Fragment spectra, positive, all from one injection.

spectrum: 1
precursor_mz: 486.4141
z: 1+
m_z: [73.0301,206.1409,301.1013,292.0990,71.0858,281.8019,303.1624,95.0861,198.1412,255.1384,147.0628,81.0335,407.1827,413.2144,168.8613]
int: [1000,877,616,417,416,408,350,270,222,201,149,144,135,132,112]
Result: Low-mass fragments fit 95.0861 C7H11+, 81.0335 C5H5O+, 71.0858 C5H11+. It comes off at 14.9 min.

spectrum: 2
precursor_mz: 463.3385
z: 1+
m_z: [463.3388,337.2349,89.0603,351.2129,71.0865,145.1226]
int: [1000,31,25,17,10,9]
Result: Likely formula C26H48O5 ([M+Na]+, ion C26H48NaO5+). This ion alone may not settle the call. (p = 0.80). It comes off at 15.0 min.

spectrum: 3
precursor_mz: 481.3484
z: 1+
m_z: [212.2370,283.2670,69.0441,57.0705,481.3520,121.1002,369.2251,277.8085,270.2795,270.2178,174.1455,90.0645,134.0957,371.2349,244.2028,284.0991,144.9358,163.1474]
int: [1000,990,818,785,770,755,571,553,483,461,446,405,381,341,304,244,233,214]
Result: Composition C26H50NaO6+; not identified further. This ion alone may not settle the call. Much of the strong signal is not assigned to this ion. It comes off at 15.3 min.

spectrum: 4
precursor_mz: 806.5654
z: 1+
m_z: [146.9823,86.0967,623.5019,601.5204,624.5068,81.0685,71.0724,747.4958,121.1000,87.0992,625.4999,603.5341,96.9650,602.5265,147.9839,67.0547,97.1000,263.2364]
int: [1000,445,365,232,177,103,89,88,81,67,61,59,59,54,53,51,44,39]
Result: Likely formula C44H82NO8P ([M+Na]+, ion C44H82NNaO8P+). (p = 0.80). It comes off at 15.3 min.

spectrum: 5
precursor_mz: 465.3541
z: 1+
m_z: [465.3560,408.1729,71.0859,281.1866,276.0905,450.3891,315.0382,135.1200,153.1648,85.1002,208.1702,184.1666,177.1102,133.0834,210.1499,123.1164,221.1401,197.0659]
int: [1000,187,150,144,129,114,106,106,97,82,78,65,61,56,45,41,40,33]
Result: Low-mass fragments fit 123.1164 C9H15+, 71.0859 C5H11+. It comes off at 15.4 min.

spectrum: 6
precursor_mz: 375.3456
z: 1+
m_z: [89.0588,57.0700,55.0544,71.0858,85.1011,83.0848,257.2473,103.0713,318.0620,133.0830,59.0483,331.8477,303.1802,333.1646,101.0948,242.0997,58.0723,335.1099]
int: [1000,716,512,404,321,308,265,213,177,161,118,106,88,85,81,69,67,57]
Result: Likely formula C22H46O4 ([M+H]+, ion C22H47O4+). A better scan would help confirm this. (p = 0.73). It comes off at 15.5 min.
Structure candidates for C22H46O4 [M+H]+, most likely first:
33% 2-[2-(2-hexadecoxyethoxy)ethoxy]ethanol, CCCCCCCCCCCCCCCCOCCOCCOCCO
67% something else

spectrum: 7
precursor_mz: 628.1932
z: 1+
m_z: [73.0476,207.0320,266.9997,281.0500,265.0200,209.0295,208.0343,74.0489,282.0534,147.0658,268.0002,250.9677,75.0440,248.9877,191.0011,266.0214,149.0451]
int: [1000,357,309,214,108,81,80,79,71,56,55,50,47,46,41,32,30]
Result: Likely siloxane background ion. (p = 0.95). It comes off at 15.5 min.

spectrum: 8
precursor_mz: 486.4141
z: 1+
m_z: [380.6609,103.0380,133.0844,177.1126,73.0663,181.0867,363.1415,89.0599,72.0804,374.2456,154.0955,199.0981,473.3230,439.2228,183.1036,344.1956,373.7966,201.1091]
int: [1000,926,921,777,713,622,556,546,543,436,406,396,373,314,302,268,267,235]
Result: Low-mass fragments fit 89.0599 C4H9O2+, 72.0804 C4H10N+. Often a marker: 89.0599 (polyethylene glycol unit); isomers are possible. It comes off at 15.7 min.

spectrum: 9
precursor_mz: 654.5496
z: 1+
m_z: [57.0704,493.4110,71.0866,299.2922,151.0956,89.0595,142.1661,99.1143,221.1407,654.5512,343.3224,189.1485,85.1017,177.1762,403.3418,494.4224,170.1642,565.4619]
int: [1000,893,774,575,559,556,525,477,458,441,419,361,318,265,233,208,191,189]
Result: Best ion formula, uncertain: C35H76NO9+. A better scan would help confirm this. (p = 0.72). It comes off at 16.2 min.

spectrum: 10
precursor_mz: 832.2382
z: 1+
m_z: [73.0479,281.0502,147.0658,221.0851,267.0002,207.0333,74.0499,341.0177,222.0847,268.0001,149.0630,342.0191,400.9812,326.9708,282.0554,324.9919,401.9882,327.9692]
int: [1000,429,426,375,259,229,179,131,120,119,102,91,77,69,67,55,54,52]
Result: Likely siloxane background ion. (p = 0.95). It comes off at 18.0 min.

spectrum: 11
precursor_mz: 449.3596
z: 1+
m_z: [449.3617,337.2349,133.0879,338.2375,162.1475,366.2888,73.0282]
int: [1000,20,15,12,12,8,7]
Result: Composition C26H50NaO4+; not identified further. This ion alone may not settle the call. It comes off at 19.0 min.

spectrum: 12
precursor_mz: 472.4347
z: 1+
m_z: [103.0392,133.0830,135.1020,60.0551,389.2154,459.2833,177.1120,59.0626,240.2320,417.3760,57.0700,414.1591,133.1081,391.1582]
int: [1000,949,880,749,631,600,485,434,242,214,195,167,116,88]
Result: Best ion formula, uncertain: C28H58NO4+. Much of the strong signal is not assigned to this ion. It comes off at 19.0 min.

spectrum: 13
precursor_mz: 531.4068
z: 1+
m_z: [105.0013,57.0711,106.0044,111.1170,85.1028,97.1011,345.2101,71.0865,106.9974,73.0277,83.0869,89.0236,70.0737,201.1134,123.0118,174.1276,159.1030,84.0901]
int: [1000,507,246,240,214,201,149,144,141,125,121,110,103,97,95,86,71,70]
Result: [M+H]+ of C30H58O5S; probably CCCCCCCCCCCCOC(=O)CCSCCC(=O)OCCCCCCC(O)CCCCC or a near isomer. (p = 0.74). It comes off at 19.2 min.
Structure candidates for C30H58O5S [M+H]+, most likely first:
20% Didodecyl 3,3'-sulphinylbispropionate, CCCCCCCCCCCCOC(=O)CC[S+]([O-])CCC(=O)OCCCCCCCCCCCC
7% CCCCCCCCCCCCOC(=O)CCSCCC(=O)OCCCCCCC(O)CCCCC
73% something else

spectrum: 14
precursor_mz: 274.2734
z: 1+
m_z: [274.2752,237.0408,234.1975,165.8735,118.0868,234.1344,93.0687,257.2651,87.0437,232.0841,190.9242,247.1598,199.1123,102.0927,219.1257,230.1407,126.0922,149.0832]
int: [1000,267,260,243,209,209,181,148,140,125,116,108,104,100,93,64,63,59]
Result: Best ion formula, uncertain: C16H36NO2+. It comes off at 19.9 min.

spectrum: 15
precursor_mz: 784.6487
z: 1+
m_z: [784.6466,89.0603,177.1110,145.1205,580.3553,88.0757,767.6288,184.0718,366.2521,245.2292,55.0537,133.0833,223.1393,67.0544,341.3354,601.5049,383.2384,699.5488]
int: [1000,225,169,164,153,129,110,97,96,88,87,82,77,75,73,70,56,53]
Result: Low-mass fragments fit 89.0603 C4H9O2+, 88.0757 C4H10NO+, 67.0544 C5H7+, 55.0537 C4H7+. Often a marker: 89.0603 (polyethylene glycol unit); isomers are possible. It comes off at 20.0 min.

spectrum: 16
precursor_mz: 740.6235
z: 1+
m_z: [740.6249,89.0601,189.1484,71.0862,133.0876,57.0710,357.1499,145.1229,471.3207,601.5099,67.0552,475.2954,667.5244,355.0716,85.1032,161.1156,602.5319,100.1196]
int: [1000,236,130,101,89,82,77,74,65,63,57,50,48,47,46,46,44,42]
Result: Likely formula C40H82O10 ([M+NH4]+, ion C40H86NO10+). It comes off at 20.2 min.

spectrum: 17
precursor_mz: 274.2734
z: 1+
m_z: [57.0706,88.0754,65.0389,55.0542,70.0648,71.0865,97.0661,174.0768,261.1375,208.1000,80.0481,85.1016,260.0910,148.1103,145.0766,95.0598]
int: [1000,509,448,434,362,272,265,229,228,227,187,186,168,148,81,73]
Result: Likely formula C16H35NO2 ([M+H]+, ion C16H36NO2+). (p = 0.86). It comes off at 20.3 min.
Structure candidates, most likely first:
44% Lauryldiethanolamine, CCCCCCCCCCCCN(CCO)CCO as [M+H]+
11% Palmitic acid, CCCCCCCCCCCCCCCC(=O)O as [M+NH4]+
45% something else

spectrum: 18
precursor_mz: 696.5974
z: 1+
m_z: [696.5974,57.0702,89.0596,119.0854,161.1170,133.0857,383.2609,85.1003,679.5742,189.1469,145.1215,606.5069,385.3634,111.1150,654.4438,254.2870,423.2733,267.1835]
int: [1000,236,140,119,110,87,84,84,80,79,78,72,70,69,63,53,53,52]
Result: Best ion formula, uncertain: C38H82NO9+. It comes off at 20.4 min.

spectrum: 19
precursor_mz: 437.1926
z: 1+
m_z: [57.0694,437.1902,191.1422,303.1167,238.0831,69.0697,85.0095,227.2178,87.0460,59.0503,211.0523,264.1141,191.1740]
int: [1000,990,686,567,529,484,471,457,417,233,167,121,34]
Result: Low-mass fragments fit 69.0697 C5H9+, 57.0694 C4H9+. It comes off at 21.3 min.

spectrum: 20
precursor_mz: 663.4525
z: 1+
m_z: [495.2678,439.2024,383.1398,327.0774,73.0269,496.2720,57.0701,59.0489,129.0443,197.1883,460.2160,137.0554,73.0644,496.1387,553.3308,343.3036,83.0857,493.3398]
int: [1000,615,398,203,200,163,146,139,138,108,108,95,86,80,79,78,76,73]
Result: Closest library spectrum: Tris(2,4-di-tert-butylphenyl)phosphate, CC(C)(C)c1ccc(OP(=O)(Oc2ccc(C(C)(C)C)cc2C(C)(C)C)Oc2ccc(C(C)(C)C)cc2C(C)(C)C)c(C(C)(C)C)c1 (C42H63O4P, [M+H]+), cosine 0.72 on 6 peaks; too weak to name it. Low-mass fragments fit 83.0857 C6H11+, 59.0489 C3H7O+, 57.0701 C4H9+. It comes off at 21.3 min.

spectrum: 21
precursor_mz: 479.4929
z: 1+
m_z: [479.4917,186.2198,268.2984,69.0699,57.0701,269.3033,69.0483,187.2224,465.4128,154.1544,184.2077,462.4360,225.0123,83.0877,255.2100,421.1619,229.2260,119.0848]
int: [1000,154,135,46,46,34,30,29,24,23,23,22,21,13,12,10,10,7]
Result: Best ion formula, uncertain: C31H63N2O+. A better scan would help confirm this. It comes off at 21.8 min.

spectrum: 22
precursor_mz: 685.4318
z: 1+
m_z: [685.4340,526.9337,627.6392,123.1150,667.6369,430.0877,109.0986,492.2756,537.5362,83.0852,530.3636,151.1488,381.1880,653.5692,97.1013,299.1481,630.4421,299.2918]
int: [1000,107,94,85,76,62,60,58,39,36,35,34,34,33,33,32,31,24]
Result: Best ion formula, uncertain: C42H63NaO4P+. This ion alone may not settle the call. It comes off at 22.9 min.

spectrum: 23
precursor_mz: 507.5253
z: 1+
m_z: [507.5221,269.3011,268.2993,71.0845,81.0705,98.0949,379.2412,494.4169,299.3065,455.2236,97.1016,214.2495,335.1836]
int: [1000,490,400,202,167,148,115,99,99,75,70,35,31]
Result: Low-mass fragments fit 97.1016 C7H13+, 81.0705 C6H9+. It comes off at 23.7 min.

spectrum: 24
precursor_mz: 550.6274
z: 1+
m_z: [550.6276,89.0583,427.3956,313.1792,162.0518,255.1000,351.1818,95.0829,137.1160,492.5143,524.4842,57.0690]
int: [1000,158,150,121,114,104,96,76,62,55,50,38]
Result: Best ion formula, uncertain: C38H80N+. It comes off at 23.8 min.

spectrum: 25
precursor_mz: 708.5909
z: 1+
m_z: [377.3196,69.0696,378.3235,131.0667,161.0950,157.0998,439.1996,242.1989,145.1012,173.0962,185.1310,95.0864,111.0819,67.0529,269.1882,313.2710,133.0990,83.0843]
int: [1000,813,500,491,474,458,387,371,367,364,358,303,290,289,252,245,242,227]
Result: Best ion formula, uncertain: C46H78NO4+. It comes off at 24.0 min.

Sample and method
Sample origin: Tolypocladium inflatum
Instrument: 6545 Q-TOF LC/MS
Preparation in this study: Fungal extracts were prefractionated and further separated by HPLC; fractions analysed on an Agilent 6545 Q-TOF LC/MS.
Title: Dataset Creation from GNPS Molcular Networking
